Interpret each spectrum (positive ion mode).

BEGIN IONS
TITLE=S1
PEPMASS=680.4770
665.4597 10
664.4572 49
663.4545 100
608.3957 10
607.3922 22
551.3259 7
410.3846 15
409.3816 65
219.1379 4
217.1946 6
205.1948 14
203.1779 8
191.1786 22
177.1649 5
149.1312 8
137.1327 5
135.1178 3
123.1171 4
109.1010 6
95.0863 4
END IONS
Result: Precursor loses NH3 to 663.4545. Low-mass fragments fit 137.1327 C10H17+. Tentative formulas, best first: C35H70NO9S+, score 0.37. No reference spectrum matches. Retention 18.6 min.

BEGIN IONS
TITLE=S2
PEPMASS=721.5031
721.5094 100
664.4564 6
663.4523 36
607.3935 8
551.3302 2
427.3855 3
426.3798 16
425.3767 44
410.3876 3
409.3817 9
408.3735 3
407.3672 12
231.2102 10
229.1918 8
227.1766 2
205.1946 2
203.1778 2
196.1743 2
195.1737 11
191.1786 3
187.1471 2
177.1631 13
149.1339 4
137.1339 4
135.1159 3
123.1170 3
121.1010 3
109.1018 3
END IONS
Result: Low-mass fragments fit 149.1339 C11H17+, 137.1339 C10H17+, 109.1018 C8H13+. Tentative formulas, best first: C40H69N2O9+, score 0.11. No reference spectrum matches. Retention 18.6 min.

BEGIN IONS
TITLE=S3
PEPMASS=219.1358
219.1359 100 precursor
202.1296 11
201.1266 78 C14H17O+ loss of H2O
183.1152 11 C14H15+ loss of 2 H2O
177.0894 14 C11H13O2+ loss of C3H6
174.1358 13
173.1311 88 C13H17+ loss of CH2O2
163.0741 32 C10H11O2+ loss of C4H8
159.1154 34 C12H15+ loss of C2H4O2
159.0792 64 C11H11O+ loss of C3H8O
149.0590 20 C9H9O2+ loss of C5H10
147.1183 9 C11H15+ loss of C3H4O2
145.1007 23 C11H13+ loss of C3H6O2
145.0642 66 C10H9O+ loss of C4H10O
135.1165 21 C10H15+ loss of C4H4O2
134.1059 9
133.1004 45 C10H13+ loss of C4H6O2
133.0647 16 C9H9O+ loss of C5H10O
131.0853 73 C10H11+ loss of C4H8O2
131.0500 10 C9H7O+ loss of C5H12O
119.0852 18 C9H11+ loss of C5H8O2
117.0700 52 C9H9+ loss of C5H10O2
107.0857 10 C8H11+ loss of C6H8O2
107.0491 20 C7H7O+ loss of C7H12O
105.0705 20 C8H9+ loss of C6H10O2
93.0716 13 C7H9+ loss of C7H10O2
91.0555 24 C7H7+ loss of C7H12O2
79.0579 10
END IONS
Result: Ion formula probably C14H19O2+. Another ion of the same compound would help confirm this. Retention 18.6 min.

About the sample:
Species: Euphorbia fiherenensis
Mass spectrometer: Maxis II q-TOF
Preparation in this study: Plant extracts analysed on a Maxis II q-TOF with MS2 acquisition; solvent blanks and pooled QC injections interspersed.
Material: trunk
Dataset: Various plant parts
Accession: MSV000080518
